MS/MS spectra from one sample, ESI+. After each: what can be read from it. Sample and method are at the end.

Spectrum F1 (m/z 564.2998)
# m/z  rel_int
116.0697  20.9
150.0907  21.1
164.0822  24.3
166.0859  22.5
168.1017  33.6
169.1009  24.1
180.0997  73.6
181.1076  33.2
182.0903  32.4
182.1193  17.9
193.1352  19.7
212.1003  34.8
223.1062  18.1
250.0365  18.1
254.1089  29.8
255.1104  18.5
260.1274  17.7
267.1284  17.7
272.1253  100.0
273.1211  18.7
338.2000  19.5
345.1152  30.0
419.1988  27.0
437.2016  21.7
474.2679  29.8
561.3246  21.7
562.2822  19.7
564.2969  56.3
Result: By mass alone: 169.1009 C13H13+, 168.1017 C9H14NO2+, 166.0859 C9H12NO2+, 150.0907 C9H12NO+, 116.0697 C5H10NO2+. No formula scored well. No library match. RT 272 s.

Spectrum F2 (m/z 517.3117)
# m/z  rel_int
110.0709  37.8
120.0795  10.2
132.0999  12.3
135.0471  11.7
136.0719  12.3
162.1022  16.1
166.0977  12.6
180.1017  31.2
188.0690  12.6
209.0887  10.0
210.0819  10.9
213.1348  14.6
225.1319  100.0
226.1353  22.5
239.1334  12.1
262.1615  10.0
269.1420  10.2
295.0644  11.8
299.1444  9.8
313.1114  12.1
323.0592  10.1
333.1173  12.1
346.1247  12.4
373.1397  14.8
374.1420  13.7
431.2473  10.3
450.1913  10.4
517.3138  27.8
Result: By mass alone: 162.1022 C9H12N3+, 110.0709 C5H8N3+. Possible markers: 110.0709 (histidine immonium). No formula scored well. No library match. RT 273 s.

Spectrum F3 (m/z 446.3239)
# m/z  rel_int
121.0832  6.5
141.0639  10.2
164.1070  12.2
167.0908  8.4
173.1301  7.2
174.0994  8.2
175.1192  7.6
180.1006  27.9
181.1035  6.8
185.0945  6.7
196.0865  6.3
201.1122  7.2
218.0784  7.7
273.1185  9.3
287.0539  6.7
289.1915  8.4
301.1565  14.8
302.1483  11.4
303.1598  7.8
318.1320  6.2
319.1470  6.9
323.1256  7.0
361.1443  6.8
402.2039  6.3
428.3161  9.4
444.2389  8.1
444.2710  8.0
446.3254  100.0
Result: Tentative composition C27H44NO4+. Another ion of the same compound would help confirm this. RT 276 s.

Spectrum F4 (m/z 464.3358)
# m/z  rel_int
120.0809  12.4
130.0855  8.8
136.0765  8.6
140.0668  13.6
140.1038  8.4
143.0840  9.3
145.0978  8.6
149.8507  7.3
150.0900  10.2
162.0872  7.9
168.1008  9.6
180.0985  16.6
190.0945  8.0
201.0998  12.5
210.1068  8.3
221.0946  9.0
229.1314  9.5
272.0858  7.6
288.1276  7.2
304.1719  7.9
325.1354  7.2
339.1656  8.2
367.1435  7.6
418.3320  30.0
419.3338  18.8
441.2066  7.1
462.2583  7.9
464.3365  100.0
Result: Tentative composition C27H46NO5+. RT 277 s.

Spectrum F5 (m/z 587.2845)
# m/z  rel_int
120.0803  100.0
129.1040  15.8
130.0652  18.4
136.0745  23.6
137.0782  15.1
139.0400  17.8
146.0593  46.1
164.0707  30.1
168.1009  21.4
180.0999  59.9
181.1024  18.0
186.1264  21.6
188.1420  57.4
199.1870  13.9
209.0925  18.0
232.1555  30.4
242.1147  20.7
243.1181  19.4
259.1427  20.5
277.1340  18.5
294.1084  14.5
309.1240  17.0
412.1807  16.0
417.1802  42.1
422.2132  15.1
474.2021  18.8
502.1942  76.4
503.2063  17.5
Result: Likely formula C33H38N4O6 ([M+H]+, ion C33H39N4O6+). Likely class: Carboxylic acids and derivatives. A better scan would help confirm this. Estimated probability 0.81. RT 277 s.
Fragment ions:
503.2063: C31H27N4O3+ (C2H12O3 lost)
502.1942: C28H28N3O6+ (C5H11N lost)
422.2132: C20H30N4O6+•
417.1802: C25H25N2O4+
412.1807: C31H24O+•
309.1240: C21H15N3+•
259.1427: C15H19N2O2+
232.1555: C14H20N2O+•
188.1420: C13H18N+
186.1264: C13H16N+
168.1009: C9H14NO2+
164.0707: C9H10NO2+
146.0593: C9H8NO+
136.0745: C8H10NO+
130.0652: C9H8N+
120.0803: C8H10N+

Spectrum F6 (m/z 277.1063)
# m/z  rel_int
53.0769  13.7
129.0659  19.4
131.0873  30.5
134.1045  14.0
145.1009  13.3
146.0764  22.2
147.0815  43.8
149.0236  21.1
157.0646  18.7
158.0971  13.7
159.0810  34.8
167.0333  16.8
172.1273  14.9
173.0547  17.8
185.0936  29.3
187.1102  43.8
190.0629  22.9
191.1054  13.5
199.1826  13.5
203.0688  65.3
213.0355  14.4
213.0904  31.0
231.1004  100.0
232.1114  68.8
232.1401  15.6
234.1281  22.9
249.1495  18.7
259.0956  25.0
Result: The ion is C15H17O5+. RT 282 s.

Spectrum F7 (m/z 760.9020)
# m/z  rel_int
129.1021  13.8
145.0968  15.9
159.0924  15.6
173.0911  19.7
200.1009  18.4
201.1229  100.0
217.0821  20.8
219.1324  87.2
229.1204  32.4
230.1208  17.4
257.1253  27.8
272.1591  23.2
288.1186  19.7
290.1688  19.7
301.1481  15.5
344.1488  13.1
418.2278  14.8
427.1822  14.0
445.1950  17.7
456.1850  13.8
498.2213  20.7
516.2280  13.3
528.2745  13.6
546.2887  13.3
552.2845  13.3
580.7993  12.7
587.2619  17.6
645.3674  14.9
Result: By mass alone: 173.0911 C7H13N2O3+, 145.0968 C6H13N2O2+, 129.1021 C6H13N2O+. No formula scored well. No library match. RT 285 s.

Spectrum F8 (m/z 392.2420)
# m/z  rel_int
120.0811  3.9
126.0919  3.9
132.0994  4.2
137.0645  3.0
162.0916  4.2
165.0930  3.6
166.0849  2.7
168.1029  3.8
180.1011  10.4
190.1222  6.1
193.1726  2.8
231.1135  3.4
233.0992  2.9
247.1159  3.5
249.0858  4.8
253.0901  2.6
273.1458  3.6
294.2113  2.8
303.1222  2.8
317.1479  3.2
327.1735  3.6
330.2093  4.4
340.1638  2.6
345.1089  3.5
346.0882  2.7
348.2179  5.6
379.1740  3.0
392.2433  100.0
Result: Tentative composition C22H34NO5+. RT 290 s.

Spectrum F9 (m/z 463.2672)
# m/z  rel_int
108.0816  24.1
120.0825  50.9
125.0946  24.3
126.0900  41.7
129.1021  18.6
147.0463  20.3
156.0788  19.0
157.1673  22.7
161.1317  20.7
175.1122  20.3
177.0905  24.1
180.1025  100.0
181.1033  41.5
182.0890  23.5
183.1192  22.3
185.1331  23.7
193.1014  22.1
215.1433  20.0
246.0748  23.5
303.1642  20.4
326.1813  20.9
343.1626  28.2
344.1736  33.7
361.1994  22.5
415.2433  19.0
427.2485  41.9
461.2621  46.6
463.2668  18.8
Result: By mass alone: 161.1317 C12H17+, 129.1021 C6H13N2O+. No formula scored well. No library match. RT 293 s.

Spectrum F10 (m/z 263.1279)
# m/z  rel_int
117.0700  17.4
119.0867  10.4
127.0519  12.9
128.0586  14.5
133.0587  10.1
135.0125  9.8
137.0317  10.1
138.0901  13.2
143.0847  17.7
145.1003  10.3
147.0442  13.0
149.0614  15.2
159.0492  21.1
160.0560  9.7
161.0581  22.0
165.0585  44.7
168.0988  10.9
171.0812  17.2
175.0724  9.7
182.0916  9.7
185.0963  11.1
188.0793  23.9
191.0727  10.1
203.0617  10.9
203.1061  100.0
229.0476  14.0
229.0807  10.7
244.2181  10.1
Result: Neutral losses: C2H4O2 to 203.1061, C6H10O4 to 117.0700. By mass alone: 145.1003 C11H13+, 143.0847 C11H11+. No formula scored well. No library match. RT 300 s.

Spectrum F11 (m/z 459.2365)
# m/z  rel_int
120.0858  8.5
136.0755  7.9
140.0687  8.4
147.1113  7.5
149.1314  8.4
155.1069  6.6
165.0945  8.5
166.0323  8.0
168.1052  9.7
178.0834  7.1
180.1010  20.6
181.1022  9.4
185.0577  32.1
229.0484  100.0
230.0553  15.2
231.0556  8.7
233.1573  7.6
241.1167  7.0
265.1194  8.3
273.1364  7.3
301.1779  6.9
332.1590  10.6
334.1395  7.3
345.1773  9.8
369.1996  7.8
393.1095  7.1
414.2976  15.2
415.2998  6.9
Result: By mass alone: 149.1314 C11H17+, 136.0755 C8H10NO+. No formula scored well. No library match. RT 303 s.

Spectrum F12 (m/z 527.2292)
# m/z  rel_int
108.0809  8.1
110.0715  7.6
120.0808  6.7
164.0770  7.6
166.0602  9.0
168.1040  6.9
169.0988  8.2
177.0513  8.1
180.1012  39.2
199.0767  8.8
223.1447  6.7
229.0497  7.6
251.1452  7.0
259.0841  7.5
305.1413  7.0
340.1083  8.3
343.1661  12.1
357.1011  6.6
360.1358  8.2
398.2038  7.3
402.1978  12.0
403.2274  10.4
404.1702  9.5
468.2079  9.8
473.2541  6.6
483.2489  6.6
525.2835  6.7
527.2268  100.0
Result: By mass alone: 120.0808 C8H10N+, 108.0809 C7H10N+. Possible markers: 120.0808 (phenylalanine immonium). No formula scored well. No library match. RT 310 s.

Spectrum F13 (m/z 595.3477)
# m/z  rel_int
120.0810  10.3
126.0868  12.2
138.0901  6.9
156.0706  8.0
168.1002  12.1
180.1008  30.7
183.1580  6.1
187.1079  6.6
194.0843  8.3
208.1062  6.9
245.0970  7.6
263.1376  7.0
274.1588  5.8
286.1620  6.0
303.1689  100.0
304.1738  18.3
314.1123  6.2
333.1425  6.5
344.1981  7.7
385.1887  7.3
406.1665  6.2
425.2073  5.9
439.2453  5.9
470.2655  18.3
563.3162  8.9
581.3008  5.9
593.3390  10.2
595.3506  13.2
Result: Tentative composition C33H47N4O6+. Likely class: Tetrapyrroles and derivatives. Estimated probability 0.55. RT 311 s.
Fragment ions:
595.3506: C33H47N4O6+ precursor
470.2655: C28H38O6+•
439.2453: C27H35O5+
333.1425: C17H21N2O5+
314.1123: C16H16N3O4+
303.1689: C17H23N2O3+
274.1588: C20H20N+
263.1376: C14H19N2O3+
187.1079: C8H15N2O3+
168.1002: C7H12N4O+•
138.0901: C8H12NO+
120.0810: C8H10N+

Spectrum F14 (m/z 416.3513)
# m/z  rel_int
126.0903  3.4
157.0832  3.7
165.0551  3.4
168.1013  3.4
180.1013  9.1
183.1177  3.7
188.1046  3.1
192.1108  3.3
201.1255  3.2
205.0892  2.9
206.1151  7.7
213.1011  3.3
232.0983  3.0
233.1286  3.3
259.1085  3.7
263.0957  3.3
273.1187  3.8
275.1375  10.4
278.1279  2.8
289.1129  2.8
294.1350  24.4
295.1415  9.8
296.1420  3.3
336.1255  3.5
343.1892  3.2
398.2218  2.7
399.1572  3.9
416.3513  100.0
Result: Tentative composition C27H46NO2+. RT 312 s.

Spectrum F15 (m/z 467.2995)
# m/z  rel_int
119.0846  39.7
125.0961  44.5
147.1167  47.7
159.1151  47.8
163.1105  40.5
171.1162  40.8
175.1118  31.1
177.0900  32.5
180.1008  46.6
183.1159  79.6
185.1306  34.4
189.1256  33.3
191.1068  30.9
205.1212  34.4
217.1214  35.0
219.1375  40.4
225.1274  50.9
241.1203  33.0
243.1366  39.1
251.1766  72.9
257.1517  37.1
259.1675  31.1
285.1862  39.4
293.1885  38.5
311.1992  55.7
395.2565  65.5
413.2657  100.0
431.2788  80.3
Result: Tentative composition C26H43O7+. Estimated probability 0.53. RT 313 s.
Fragment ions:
431.2788: C26H39O5+ (2 H2O lost)
413.2657: C26H37O4+ (3 H2O lost)
395.2565: C26H35O3+ (H8O4 lost)
259.1675: C17H23O2+
243.1366: C16H19O2+
225.1274: C16H17O+
219.1375: C14H19O2+
217.1214: C14H17O2+
205.1212: C13H17O2+
191.1068: C12H15O2+
183.1159: C14H15+
177.0900: C11H13O2+
175.1118: C12H15O+
171.1162: C13H15+
163.1105: C11H15O+
147.1167: C11H15+
125.0961: C8H13O+
119.0846: C9H11+

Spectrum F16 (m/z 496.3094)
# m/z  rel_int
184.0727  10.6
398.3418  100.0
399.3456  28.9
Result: Tentative composition C27H46NO5S+. RT 316 s.

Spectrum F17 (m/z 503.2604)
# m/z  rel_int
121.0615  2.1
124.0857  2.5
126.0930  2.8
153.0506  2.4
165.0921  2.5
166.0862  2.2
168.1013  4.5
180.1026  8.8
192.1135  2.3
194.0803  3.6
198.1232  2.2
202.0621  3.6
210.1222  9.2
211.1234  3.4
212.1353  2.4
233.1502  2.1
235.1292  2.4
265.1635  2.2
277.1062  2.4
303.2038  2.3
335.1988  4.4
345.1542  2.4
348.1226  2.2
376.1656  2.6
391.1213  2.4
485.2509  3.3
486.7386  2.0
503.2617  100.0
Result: Tentative composition C26H40NaO8+. Another ion of the same compound would help confirm this. RT 320 s.

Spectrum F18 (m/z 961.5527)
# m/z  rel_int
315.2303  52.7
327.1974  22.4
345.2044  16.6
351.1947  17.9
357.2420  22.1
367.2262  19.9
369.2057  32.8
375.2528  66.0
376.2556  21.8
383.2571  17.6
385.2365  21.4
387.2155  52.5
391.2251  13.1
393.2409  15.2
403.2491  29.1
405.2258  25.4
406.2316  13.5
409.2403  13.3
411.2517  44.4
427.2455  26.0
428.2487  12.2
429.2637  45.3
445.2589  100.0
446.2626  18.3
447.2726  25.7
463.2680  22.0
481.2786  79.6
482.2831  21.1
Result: Tentative composition C52H81O16+. Estimated probability 0.56. RT 323 s.
Fragment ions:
481.2786: C26H41O8+
463.2680: C26H39O7+
447.2726: C26H39O6+
427.2455: C26H35O5+
411.2517: C26H35O4+
409.2403: C19H37O9+
405.2258: C23H33O6+
393.2409: C26H33O3+
391.2251: C26H31O3+
387.2155: C23H31O5+
385.2365: C24H33O4+
383.2571: C25H35O3+
375.2528: C23H35O4+
369.2057: C23H29O4+
367.2262: C24H31O3+
357.2420: C23H33O3+
351.1947: C23H27O3+
345.2044: C21H29O4+
315.2303: C21H31O2+

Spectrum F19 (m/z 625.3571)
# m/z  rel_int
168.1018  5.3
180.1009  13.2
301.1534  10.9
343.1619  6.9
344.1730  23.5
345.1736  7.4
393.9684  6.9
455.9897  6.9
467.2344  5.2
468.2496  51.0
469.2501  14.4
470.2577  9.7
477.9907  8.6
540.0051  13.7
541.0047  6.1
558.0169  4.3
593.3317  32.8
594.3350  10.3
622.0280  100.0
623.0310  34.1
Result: Neutral losses: CH4O to 593.3317. By mass alone: 168.1018 C9H14NO2+. No formula scored well. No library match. RT 334 s.

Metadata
Organisms in the study include: Homo sapiens, Rattus norvegicus
Instrument: maXis
Preparation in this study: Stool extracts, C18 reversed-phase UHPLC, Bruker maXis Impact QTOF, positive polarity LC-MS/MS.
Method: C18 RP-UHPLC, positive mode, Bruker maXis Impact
Material: stool
Study: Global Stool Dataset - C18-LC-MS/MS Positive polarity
